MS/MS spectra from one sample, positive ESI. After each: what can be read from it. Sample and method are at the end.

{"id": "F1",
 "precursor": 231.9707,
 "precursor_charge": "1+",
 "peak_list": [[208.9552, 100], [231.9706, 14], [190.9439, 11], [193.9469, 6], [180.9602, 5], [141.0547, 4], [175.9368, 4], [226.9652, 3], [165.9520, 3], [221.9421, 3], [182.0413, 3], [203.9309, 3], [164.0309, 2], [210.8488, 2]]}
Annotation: Reads as inorganic or metal-containing ion. RT = 0.6 min

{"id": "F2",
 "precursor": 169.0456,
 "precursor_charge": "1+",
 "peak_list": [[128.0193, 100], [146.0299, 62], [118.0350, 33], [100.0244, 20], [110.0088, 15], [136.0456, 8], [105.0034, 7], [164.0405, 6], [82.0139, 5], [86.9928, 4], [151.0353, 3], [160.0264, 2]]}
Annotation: Probably not a sample metabolite as such: magnesium adduct ion, MgC5H9N2O3+. RT = 0.6 min

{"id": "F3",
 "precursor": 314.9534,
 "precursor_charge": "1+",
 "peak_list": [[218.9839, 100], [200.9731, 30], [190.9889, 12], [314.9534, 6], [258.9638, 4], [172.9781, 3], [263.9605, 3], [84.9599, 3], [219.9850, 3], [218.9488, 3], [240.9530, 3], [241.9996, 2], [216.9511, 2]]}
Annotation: Reads as inorganic or metal-containing ion. RT = 0.6 min

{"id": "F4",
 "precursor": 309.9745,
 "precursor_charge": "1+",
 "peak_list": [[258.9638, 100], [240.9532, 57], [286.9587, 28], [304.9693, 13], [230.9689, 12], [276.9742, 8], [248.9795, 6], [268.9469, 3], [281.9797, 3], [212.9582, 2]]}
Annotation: Reads as inorganic or metal-containing ion. RT = 0.6 min

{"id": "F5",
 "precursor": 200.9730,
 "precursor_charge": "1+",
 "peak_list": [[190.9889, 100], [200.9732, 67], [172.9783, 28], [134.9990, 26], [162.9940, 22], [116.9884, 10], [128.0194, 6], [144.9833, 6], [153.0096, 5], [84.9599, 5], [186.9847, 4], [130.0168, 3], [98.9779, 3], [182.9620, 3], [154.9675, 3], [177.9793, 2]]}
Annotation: Probably not a sample metabolite as such: calcium adduct ion, CaC8H3NO3+. This scan alone may not settle the call. RT = 0.6 min

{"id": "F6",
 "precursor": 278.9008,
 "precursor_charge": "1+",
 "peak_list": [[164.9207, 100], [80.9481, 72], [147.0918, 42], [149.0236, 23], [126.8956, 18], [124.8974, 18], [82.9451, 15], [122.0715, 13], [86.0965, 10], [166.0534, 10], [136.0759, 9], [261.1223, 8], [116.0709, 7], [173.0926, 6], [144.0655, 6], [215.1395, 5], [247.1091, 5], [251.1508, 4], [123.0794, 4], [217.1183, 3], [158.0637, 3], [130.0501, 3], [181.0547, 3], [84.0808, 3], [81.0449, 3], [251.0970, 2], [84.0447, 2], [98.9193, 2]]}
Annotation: No confident match or formula. RT = 0.7 min

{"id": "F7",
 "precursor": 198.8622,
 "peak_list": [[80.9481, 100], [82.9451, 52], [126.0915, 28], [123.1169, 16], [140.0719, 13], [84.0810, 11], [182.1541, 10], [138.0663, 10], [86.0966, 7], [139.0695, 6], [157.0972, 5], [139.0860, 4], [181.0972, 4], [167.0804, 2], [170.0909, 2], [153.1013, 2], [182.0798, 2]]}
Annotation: Unknown. RT = 0.7 min

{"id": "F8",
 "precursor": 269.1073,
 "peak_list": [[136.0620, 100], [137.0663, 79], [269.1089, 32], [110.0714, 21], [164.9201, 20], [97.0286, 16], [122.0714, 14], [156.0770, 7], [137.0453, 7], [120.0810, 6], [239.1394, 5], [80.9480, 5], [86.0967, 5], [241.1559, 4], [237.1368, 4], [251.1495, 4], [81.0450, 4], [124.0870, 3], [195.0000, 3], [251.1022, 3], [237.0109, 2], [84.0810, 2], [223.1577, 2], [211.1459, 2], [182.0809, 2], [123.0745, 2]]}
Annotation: Tentative composition C10H14N5O4+. What was isolated is the M+1 isotope of that ion. RT = 0.7 min

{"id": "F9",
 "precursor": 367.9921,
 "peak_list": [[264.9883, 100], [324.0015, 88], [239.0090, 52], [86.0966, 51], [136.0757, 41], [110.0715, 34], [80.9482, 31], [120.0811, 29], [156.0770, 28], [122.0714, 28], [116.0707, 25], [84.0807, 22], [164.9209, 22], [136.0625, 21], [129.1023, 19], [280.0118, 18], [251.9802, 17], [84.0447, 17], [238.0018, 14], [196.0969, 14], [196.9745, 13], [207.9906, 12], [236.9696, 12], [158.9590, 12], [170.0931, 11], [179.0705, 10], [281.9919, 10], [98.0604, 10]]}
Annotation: Losses from the precursor: CO2 to 324.0015, C3H2O3 to 281.9919. By mass alone: 156.0770 C6H10N3O2+, 136.0757 C8H10NO+, 129.1023 C6H13N2O+, 122.0714 C6H8N3+, 120.0811 C8H10N+, 116.0707 C5H10NO2+, 110.0715 C5H8N3+, 98.0604 C5H8NO+, 86.0966 C5H12N+, 84.0807 C5H10N+, 84.0447 C4H6NO+. RT = 0.7 min

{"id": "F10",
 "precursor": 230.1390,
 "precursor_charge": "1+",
 "peak_list": [[230.1387, 100, "C11H20NO4+ (precursor)"], [100.0757, 99, "C5H10NO+ (loss of C6H10O3)"], [130.0500, 58, "C5H8NO3+ (loss of C6H12O)"], [148.0605, 50, "C5H10NO4+ from *NC(CCC(=O)O)C(=O)O"], [84.0446, 36, "C4H6NO+ (loss of C7H14O3)"], [102.0550, 25, "C4H8NO2+ (loss of C7H12O2)"], [83.0857, 17, "C6H11+ from *C1CCCCC1"], [114.0914, 9, "C6H12NO+ (loss of C5H8O3)"], [213.1600, 6], [184.1333, 4, "C10H18NO2+ (loss of CH2O2)"]]}
Annotation: [M+H]+ of C11H19NO4, probably 2-(cyclohexylamino)pentanedioic acid, O=C(O)CCC(NC1CCCCC1)C(=O)O. Likely class: Carboxylic acids and derivatives. RT = 0.7 min.
Possible structures for C11H19NO4 [M+H]+ (probability): 0.71 2-(cyclohexylamino)pentanedioic acid, O=C(O)CCC(NC1CCCCC1)C(=O)O | 0.29 other

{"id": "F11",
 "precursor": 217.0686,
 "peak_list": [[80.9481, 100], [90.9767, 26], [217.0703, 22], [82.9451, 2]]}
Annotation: Reads as inorganic or metal-containing ion. RT = 0.7 min

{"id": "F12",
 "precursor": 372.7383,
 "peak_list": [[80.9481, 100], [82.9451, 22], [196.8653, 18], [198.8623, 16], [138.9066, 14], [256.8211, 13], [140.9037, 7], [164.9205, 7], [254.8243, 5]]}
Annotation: Reads as inorganic or metal-containing ion. RT = 0.8 min

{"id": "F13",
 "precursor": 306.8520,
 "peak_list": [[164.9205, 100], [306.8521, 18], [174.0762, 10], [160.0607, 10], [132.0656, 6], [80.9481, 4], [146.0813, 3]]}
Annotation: Reads as inorganic or metal-containing ion. RT = 0.8 min

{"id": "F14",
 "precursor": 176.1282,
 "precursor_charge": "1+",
 "peak_list": [[176.1283, 100, "C8H18NO3+ (precursor)"], [117.0547, 93, "C5H9O3+ (loss of C3H9N)"], [84.0446, 19, "C4H6NO+ (loss of C4H12O2)"], [116.0707, 15, "C5H10NO2+ (loss of C3H8O)"], [85.0286, 13, "C4H5O2+ (loss of C4H13NO)"], [144.0656, 10], [102.0551, 3], [158.0815, 3], [102.0916, 3], [159.0654, 3], [99.0443, 2], [98.0601, 2], [144.1022, 2]]}
Annotation: Likely formula C8H18NO3 ([M]+, ion C8H18NO3+). RT = 0.8 min.
Possible structures for C8H18NO3 [M]+ (probability): 0.47 [(2R)-2-hydroxy-4-methoxy-4-oxobutyl]-trimethylazanium, COC(=O)CC(O)C[N+](C)(C)C | 0.53 other

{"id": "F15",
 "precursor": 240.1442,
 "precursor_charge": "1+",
 "peak_list": [[103.0391, 100, "C4H7O3+ (loss of C5H15NO3)"], [155.0342, 52], [195.1237, 49, "C8H19O5+ (loss of CH3NO)"], [89.0598, 39, "C4H9O2+ (loss of C5H13NO4)"], [85.0286, 25, "C4H5O2+ (loss of C5H17NO4)"], [127.0388, 25, "C6H7O3+ (loss of C3H15NO3)"], [187.0599, 24], [205.0697, 19], [97.0284, 19, "C5H5O2+ (loss of C4H17NO4)"], [222.0781, 19], [111.0442, 18, "C6H7O2+ (loss of C3H15NO4)"], [133.0858, 17], [100.1123, 15], [180.0648, 14], [182.0808, 14], [205.0866, 13], [173.0453, 12], [87.0442, 12, "C4H7O2+ (loss of C5H15NO4)"], [198.9893, 11], [126.1279, 11], [84.9600, 10], [109.0285, 10, "C6H5O2+ (loss of C3H17NO4)"], [124.9765, 10], [181.0977, 10], [145.0497, 10, "C6H9O4+ (loss of C3H13NO2)"], [141.0548, 10, "C7H9O3+ (loss of C2H13NO3)"], [164.0712, 9], [76.0220, 9]]}
Annotation: Tentative composition C9H22NO6+. The call may need more than this one scan. RT = 0.8 min

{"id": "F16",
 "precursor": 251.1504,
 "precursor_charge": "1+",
 "peak_list": [[251.1508, 100, "C12H19N4O2+ (precursor)"], [223.1556, 43, "C11H19N4O+ (loss of CO)"], [122.0714, 25, "C6H8N3+ (loss of C6H11NO2)"], [124.0870, 14, "C6H10N3+ (loss of C6H9NO2)"], [123.0792, 13], [81.0449, 10, "C4H5N2+ (loss of C8H14N2O2)"], [170.0815, 7], [188.0922, 6], [102.0917, 3, "C5H12NO+ (loss of C7H7N3O)"], [206.1295, 3, "C11H16N3O+ (loss of CH3NO)"], [233.0859, 3], [126.0552, 3, "C6H8NO2+ (loss of C6H11N3)"], [139.0982, 3, "C6H11N4+ (loss of C6H8O2)"], [219.1242, 2, "C11H15N4O+ (loss of CH4O)"], [178.1344, 2, "C10H16N3+ (loss of C2H3NO2)"], [85.0649, 2], [167.0933, 2], [233.1188, 1], [205.1229, 1], [128.0707, 1], [80.9482, 1], [149.0958, 1], [137.0954, 1], [135.0809, 1], [174.0761, 1], [131.0863, 1], [164.1062, 1], [145.1012, 1]]}
Annotation: Likely formula C12H18N4O2 ([M+H]+, ion C12H19N4O2+). RT = 0.8 min.
Possible structures for C12H18N4O2 [M+H]+ (probability): 0.22 CC(=CCCO)N(C=O)Cc1cnc(C)nc1N | 0.06 CCC(=O)C(C)N(C=O)Cc1cnc(C)nc1N (in silico) | 0.72 other

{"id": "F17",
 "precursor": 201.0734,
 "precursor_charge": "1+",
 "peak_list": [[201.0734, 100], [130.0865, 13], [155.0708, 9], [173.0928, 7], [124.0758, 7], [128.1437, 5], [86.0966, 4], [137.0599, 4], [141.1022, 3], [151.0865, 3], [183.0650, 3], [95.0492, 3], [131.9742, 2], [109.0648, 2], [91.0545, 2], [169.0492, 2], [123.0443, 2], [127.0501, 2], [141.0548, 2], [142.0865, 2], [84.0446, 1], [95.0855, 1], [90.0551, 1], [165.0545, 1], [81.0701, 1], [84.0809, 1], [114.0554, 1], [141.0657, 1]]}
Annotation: By mass alone: 141.0657 C6H9N2O2+, 127.0501 C5H7N2O2+, 124.0758 C7H10NO+, 91.0545 C7H7+, 90.0551 C3H8NO2+, 84.0446 C4H6NO+. RT = 1.0 min

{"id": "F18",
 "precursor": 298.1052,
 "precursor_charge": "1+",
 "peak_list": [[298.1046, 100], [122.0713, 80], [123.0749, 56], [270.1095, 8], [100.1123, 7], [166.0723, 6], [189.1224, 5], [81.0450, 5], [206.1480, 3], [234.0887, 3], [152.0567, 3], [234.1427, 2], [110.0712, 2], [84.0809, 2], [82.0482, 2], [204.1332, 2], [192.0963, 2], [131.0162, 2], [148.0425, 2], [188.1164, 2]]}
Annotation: Losses from the precursor: CO to 270.1095. By mass alone: 166.0723 C6H8N5O+, 122.0713 C6H8N3+, 100.1123 C6H14N+, 81.0450 C4H5N2+. RT = 1.2 min

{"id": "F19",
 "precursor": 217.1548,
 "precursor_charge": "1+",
 "peak_list": [[155.0704, 100], [217.1545, 97, "C10H21N2O3+ (precursor)"], [173.0810, 90], [118.0863, 67, "C5H12NO2+ (loss of C5H9NO)"], [111.0442, 62, "C6H7O2+ (loss of C4H14N2O)"], [171.1490, 42, "C9H19N2O+ (loss of CH2O2)"], [189.0694, 25], [83.0493, 22, "C5H7O+ (loss of C5H14N2O2)"], [116.0707, 20, "C5H10NO2+ (loss of C5H11NO)"], [153.0550, 18], [140.1067, 16, "C8H14NO+ (loss of C2H7NO2)"], [129.0546, 15, "C6H9O3+ (loss of C4H12N2)"], [144.0655, 14, "C6H10NO3+ (loss of C4H11N)"], [101.0599, 14, "C5H9O2+ (loss of C5H12N2O)"], [157.0984, 13], [84.0810, 13, "C5H10N+ (loss of C5H11NO3)"], [89.0598, 12, "C4H9O2+ (loss of C6H12N2O)"], [86.0966, 12, "C5H12N+ (loss of C5H9NO3)"], [84.0445, 11, "C4H6NO+ (loss of C6H15NO2)"], [199.0959, 11], [181.0491, 10], [114.0371, 9], [176.0917, 8], [185.0939, 8], [139.0868, 8, "C7H11N2O+ (loss of C3H10O2)"], [199.0583, 7], [97.0646, 7, "C6H9O+ (loss of C4H12N2O2)"], [172.0969, 7, "C8H14NO3+ (loss of C2H7N)"]]}
Annotation: Tentative composition C10H21N2O3+. The call may need more than this one scan. RT = 1.2 min

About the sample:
Sample origin: Pseudo-nitzschia cuspidata
Instrument: Q Exactive
Method: Q Exactive
Treatment: jasmonic acid
Title: 220420 PcuspJA EnvMetabOrbi
